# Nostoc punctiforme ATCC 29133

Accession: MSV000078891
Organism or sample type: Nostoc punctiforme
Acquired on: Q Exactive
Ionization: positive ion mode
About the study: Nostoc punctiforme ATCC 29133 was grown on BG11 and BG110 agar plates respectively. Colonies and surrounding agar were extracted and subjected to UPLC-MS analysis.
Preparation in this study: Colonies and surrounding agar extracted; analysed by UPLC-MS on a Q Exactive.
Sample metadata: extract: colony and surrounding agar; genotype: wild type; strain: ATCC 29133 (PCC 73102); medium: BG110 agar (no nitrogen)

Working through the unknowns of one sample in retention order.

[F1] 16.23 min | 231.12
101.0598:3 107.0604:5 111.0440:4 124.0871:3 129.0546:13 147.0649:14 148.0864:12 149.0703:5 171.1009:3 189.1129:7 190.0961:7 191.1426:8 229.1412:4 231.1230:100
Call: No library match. Formula: undetermined. By mass alone: 124.0871 C6H10N3+, 107.0604 C6H7N2+.

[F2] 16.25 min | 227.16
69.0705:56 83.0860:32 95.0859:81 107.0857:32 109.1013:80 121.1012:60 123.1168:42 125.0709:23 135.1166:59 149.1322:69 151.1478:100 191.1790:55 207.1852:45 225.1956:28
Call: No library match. Formula: undetermined. By mass alone: 83.0860 C6H11+, 69.0705 C5H9+.

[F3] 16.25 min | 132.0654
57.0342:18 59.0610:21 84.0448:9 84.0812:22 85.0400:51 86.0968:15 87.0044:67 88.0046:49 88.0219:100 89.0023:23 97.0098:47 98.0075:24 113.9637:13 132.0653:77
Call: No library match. Formula: undetermined. By mass alone: 85.0400 C3H5N2O+, 84.0812 C5H10N+, 84.0448 C4H6NO+, 59.0610 C2H7N2+, 57.0342 C3H5O+.

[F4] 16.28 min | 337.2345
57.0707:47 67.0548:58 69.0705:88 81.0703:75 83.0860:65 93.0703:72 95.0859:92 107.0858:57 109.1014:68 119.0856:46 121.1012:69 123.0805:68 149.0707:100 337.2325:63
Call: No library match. Formula: undetermined. By mass alone: 123.0805 C8H11O+, 121.1012 C9H13+, 119.0856 C9H11+, 109.1014 C8H13+, 107.0858 C8H11+, 95.0859 C7H11+, 93.0703 C7H9+, 83.0860 C6H11+, 81.0703 C6H9+, 69.0705 C5H9+, 67.0548 C5H7+, 57.0707 C4H9+.

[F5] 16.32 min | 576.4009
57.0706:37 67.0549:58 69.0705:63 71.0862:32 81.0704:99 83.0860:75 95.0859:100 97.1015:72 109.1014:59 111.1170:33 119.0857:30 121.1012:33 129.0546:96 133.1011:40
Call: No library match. Formula: undetermined. By mass alone: 133.1011 C10H13+, 121.1012 C9H13+, 119.0857 C9H11+, 111.1170 C8H15+, 109.1014 C8H13+, 97.1015 C7H13+, 95.0859 C7H11+, 83.0860 C6H11+, 81.0704 C6H9+, 71.0862 C5H11+, 69.0705 C5H9+, 67.0549 C5H7+, 57.0706 C4H9+.

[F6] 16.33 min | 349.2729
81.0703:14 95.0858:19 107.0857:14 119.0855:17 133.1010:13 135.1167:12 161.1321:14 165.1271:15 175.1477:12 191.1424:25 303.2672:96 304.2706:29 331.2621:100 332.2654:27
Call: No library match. Formula: undetermined. By mass alone: 135.1167 C10H15+, 133.1010 C10H13+, 119.0855 C9H11+, 107.0857 C8H11+, 95.0858 C7H11+, 81.0703 C6H9+.

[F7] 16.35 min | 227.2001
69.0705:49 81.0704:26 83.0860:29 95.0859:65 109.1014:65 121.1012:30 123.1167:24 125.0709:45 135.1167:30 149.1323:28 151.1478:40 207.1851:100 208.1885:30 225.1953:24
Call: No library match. Formula: undetermined. By mass alone: 123.1167 C9H15+, 109.1014 C8H13+, 95.0859 C7H11+, 83.0860 C6H11+, 81.0704 C6H9+, 69.0705 C5H9+.

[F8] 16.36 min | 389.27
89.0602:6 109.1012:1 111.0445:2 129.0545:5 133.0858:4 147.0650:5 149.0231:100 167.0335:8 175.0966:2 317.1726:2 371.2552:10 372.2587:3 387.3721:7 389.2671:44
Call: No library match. Formula: undetermined. By mass alone: 89.0602 C4H9O2+.

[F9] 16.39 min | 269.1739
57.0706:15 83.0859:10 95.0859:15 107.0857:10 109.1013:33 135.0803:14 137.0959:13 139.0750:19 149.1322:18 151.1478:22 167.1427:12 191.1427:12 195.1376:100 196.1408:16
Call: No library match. Formula: undetermined. By mass alone: 151.1478 C11H19+, 149.1322 C11H17+, 109.1013 C8H13+, 107.0857 C8H11+, 95.0859 C7H11+, 83.0859 C6H11+, 57.0706 C4H9+.

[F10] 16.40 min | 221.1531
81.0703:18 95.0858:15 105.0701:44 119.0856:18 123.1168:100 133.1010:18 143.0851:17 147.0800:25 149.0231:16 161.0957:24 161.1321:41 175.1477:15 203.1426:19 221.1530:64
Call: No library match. Formula: undetermined. By mass alone: 133.1010 C10H13+, 123.1168 C9H15+, 119.0856 C9H11+, 105.0701 C8H9+, 95.0858 C7H11+, 81.0703 C6H9+.

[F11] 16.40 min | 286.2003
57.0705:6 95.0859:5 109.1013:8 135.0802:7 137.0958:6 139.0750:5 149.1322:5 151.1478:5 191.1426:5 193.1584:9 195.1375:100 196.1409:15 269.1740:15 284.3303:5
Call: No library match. Formula: undetermined. By mass alone: 149.1322 C11H17+, 109.1013 C8H13+, 95.0859 C7H11+, 57.0705 C4H9+.

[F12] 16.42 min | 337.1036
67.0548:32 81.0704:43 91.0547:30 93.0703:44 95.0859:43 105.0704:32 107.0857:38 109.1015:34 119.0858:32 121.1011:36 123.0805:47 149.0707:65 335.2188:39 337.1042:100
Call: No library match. Formula: undetermined. By mass alone: 123.0805 C8H11O+, 121.1011 C9H13+, 119.0858 C9H11+, 109.1015 C8H13+, 107.0857 C8H11+, 105.0704 C8H9+, 95.0859 C7H11+, 93.0703 C7H9+, 91.0547 C7H7+, 81.0704 C6H9+, 67.0548 C5H7+.

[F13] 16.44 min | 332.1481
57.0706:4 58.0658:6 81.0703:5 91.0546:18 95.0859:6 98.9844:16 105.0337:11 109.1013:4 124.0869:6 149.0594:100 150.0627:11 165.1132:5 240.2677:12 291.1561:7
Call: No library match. Formula: undetermined. By mass alone: 124.0869 C6H10N3+, 95.0859 C7H11+, 91.0546 C7H7+, 81.0703 C6H9+, 58.0658 C3H8N+.

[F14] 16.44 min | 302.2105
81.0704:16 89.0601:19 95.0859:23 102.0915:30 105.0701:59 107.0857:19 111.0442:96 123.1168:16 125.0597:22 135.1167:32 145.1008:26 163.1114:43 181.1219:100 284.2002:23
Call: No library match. Formula: undetermined. By mass alone: 145.1008 C11H13+, 135.1167 C10H15+, 123.1168 C9H15+, 111.0442 C6H7O2+, 107.0857 C8H11+, 105.0701 C8H9+, 102.0915 C5H12NO+, 95.0859 C7H11+, 89.0601 C4H9O2+, 81.0704 C6H9+.

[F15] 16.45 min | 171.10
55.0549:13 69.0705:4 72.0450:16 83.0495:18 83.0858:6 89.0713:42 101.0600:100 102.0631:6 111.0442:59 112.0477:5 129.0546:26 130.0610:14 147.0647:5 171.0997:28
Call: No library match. Formula: undetermined. By mass alone: 111.0442 C6H7O2+, 101.0600 C5H9O2+, 83.0858 C6H11+, 83.0495 C5H7O+.

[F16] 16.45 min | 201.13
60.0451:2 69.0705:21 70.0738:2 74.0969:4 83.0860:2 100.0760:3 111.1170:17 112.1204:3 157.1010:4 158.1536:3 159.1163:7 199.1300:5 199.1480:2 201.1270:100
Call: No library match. Formula: undetermined. By mass alone: 111.1170 C8H15+, 83.0860 C6H11+, 69.0705 C5H9+.

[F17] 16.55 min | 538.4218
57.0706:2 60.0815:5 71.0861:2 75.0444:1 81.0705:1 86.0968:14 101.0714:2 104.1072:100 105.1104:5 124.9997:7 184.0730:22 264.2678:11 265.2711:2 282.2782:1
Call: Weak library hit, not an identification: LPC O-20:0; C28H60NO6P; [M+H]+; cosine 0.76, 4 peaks. Formula: undetermined. By mass alone: 104.1072 C5H14NO+, 86.0968 C5H12N+, 60.0815 C3H10N+.

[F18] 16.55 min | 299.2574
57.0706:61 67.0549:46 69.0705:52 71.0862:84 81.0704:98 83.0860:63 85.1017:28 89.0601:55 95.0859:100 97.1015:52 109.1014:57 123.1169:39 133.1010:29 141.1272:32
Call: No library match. Formula: undetermined. By mass alone: 123.1169 C9H15+, 109.1014 C8H13+, 97.1015 C7H13+, 95.0859 C7H11+, 89.0601 C4H9O2+, 85.1017 C6H13+, 83.0860 C6H11+, 81.0704 C6H9+, 71.0862 C5H11+, 69.0705 C5H9+, 67.0549 C5H7+, 57.0706 C4H9+.

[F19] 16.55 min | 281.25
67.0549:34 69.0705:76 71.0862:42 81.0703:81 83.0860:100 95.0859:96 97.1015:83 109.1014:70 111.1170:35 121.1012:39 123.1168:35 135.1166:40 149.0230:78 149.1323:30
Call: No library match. Formula: undetermined. By mass alone: 81.0703 C6H9+, 71.0862 C5H11+, 69.0705 C5H9+, 67.0549 C5H7+.

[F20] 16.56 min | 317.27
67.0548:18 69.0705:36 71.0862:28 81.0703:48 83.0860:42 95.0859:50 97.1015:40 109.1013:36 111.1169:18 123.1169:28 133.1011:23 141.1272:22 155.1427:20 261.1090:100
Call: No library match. Formula: undetermined. By mass alone: 111.1169 C8H15+, 109.1013 C8H13+, 97.1015 C7H13+, 95.0859 C7H11+, 83.0860 C6H11+, 81.0703 C6H9+, 71.0862 C5H11+, 69.0705 C5H9+, 67.0548 C5H7+.

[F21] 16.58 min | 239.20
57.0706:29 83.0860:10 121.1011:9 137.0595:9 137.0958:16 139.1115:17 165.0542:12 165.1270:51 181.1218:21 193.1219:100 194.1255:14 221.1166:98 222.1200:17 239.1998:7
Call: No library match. Formula: undetermined. By mass alone: 121.1011 C9H13+, 83.0860 C6H11+, 57.0706 C4H9+.

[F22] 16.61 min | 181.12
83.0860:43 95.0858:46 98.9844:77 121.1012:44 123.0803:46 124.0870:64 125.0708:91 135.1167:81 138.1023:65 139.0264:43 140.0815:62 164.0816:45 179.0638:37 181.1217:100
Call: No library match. Formula: undetermined. By mass alone: 140.0815 C6H10N3O+, 138.1023 C7H12N3+, 124.0870 C6H10N3+, 83.0860 C6H11+.

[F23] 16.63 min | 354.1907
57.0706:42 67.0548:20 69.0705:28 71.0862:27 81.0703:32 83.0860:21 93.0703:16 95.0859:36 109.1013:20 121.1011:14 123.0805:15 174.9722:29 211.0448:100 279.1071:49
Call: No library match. Formula: undetermined. By mass alone: 123.0805 C8H11O+, 121.1011 C9H13+, 109.1013 C8H13+, 95.0859 C7H11+, 93.0703 C7H9+, 83.0860 C6H11+, 81.0703 C6H9+, 71.0862 C5H11+, 69.0705 C5H9+, 67.0548 C5H7+, 57.0706 C4H9+.

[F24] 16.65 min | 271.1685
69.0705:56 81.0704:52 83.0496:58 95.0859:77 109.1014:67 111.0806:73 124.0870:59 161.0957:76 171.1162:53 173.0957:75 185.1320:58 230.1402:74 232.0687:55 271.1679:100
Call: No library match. Formula: undetermined. By mass alone: 124.0870 C6H10N3+, 111.0806 C7H11O+, 109.1014 C8H13+, 95.0859 C7H11+, 83.0496 C5H7O+, 81.0704 C6H9+, 69.0705 C5H9+.

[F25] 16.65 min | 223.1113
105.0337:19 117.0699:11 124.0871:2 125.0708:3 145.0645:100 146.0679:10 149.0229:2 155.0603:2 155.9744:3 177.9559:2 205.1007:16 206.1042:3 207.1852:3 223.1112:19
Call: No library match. Formula: undetermined. By mass alone: 117.0699 C9H9+.

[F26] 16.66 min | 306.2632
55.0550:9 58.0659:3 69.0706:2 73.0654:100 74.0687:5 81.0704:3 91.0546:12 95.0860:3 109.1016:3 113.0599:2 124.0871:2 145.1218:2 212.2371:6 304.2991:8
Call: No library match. Formula: undetermined. By mass alone: 91.0546 C7H7+, 73.0654 C4H9O+, 55.0550 C4H7+.

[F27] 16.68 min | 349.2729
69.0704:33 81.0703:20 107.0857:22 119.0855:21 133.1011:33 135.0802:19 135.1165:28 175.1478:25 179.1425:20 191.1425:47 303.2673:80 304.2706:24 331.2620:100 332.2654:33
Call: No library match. Formula: undetermined. By mass alone: 135.1165 C10H15+, 133.1011 C10H13+, 119.0855 C9H11+, 107.0857 C8H11+, 81.0703 C6H9+, 69.0704 C5H9+.

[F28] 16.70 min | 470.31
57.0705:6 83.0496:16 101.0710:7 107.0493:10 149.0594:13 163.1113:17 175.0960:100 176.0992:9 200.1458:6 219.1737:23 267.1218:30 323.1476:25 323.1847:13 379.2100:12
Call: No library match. Formula: undetermined. By mass alone: 107.0493 C7H7O+, 101.0710 C4H9N2O+, 83.0496 C5H7O+, 57.0705 C4H9+.

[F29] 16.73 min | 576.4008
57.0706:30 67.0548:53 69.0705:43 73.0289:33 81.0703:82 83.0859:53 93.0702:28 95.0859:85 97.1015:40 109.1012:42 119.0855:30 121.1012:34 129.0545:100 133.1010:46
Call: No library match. Formula: undetermined. By mass alone: 133.1010 C10H13+, 121.1012 C9H13+, 119.0855 C9H11+, 109.1012 C8H13+, 97.1015 C7H13+, 95.0859 C7H11+, 93.0702 C7H9+, 83.0859 C6H11+, 81.0703 C6H9+, 73.0289 C3H5O2+, 69.0705 C5H9+, 67.0548 C5H7+, 57.0706 C4H9+.
